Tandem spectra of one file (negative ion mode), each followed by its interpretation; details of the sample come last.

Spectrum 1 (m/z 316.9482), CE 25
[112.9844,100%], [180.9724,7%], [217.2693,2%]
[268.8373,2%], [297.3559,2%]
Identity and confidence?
Likely salt cluster ion: C5HO6F6Na2-. Eluted at 1200 s.

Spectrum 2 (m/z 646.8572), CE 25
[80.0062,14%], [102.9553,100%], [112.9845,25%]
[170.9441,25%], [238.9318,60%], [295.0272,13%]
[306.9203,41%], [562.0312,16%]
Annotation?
Reads as inorganic or metal-containing ion. Eluted at 1198 s.

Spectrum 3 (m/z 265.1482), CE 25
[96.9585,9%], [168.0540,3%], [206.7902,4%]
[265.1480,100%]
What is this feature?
Best ion formula, uncertain: C12H25O4S-. Eluted at 1196 s.

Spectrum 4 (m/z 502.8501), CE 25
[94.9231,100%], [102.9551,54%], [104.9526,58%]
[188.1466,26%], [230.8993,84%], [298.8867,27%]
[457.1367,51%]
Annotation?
Reads as inorganic or metal-containing ion. Eluted at 1198 s.

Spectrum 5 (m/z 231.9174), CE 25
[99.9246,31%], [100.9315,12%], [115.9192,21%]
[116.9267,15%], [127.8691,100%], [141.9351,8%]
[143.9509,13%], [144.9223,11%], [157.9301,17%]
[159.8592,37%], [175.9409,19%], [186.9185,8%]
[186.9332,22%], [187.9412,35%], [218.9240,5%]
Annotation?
Reads as inorganic or metal-containing ion. The spectrum may be mixed. Eluted at 1198 s.

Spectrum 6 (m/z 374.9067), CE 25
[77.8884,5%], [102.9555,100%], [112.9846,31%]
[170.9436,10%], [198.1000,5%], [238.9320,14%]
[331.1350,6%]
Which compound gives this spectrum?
Likely salt cluster ion: C5H5O10ClNa5-. Eluted at 1195 s.

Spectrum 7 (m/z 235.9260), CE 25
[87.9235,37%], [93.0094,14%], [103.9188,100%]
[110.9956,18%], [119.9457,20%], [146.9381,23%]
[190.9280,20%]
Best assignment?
Reads as inorganic or metal-containing ion. Eluted at 1195 s.

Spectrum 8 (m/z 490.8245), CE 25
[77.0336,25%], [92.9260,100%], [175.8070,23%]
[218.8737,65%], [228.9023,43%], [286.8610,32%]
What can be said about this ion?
Reads as inorganic or metal-containing ion. Eluted at 1196 s.

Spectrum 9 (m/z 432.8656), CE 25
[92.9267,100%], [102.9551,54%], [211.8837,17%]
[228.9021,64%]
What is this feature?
Reads as inorganic or metal-containing ion. Eluted at 1197 s.

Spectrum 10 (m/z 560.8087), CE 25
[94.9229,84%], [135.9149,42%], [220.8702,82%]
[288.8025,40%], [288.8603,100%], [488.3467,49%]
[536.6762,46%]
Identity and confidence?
Reads as inorganic or metal-containing ion. Eluted at 1199 s.

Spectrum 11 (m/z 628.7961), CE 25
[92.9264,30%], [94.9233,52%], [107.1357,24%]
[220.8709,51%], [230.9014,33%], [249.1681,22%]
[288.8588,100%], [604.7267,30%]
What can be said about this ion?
Reads as inorganic or metal-containing ion. Eluted at 1199 s.

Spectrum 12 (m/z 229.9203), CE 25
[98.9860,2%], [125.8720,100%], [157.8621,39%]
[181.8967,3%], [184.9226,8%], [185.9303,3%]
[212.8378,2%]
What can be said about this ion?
Reads as inorganic or metal-containing ion. Eluted at 1198 s.

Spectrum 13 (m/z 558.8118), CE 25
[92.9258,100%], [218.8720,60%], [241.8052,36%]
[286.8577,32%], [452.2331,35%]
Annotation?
Reads as inorganic or metal-containing ion. Eluted at 1199 s.

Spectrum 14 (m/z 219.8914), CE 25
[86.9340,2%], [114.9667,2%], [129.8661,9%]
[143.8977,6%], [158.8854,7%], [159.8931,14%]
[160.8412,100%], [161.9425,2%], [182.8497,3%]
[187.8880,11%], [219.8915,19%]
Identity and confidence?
Reads as inorganic or metal-containing ion. Eluted at 1197 s.

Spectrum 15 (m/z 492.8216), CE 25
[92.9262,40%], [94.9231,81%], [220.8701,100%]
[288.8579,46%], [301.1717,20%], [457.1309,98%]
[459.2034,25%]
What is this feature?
Reads as inorganic or metal-containing ion. Eluted at 1197 s.

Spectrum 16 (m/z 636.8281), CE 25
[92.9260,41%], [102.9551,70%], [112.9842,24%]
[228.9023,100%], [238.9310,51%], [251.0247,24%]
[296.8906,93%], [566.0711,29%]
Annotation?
Reads as inorganic or metal-containing ion. Eluted at 1197 s.

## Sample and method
Acquired on: Thermo Q Exactive Orbitrap
This injection: method: negative ion mode; run type: pooled QC; chromatography: Reversed phase; ACQUITY UPLC CSH C18 (150 x 2.1mm,1.7um); sample source: Renal cancer cells (RCC4) Factor Value[Ion
Title: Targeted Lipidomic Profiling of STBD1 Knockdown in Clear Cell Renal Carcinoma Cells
